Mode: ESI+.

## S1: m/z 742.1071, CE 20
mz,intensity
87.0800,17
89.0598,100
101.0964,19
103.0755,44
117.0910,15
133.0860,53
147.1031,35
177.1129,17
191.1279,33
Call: Formula candidates: C22H33NO25P+ (score 0.10, explains 100%). Low-mass fragments fit 89.0598 C4H9O2+. Commonly read as 89.0598 (polyethylene glycol unit), though other structures fit. The spectrum may be mixed. Eluted at 224 s.

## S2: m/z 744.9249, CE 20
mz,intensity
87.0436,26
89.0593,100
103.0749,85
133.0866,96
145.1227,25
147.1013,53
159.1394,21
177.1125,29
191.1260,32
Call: Low-mass fragments fit 89.0593 C4H9O2+, 87.0436 C4H7O2+. Commonly read as 89.0593 (polyethylene glycol unit), though other structures fit. The spectrum may be mixed. Eluted at 224 s.

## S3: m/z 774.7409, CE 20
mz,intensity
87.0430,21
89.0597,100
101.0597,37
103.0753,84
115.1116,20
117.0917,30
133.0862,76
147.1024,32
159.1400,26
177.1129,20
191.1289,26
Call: Low-mass fragments fit 159.1400 C9H19O2+, 89.0597 C4H9O2+, 87.0430 C4H7O2+. Commonly read as 89.0597 (polyethylene glycol unit), though other structures fit. The spectrum may be mixed. Eluted at 221 s.

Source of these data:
Species: Homo sapiens
Acquired on: Bruker Impact II QqTOF
Study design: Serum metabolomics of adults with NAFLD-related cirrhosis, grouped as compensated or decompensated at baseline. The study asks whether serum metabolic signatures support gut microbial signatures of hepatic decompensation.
Sample metadata: material: serum; method: HILIC; SeQuant ZIC-pHILIC Column; Bruker Impact II QqTOF; clinical group: compensated NAFLD-related cirrhosis; chromatography: HILIC; SeQuant ZIC-pHILIC Column
Title: Cirrhosis-related metabolomics study
Repository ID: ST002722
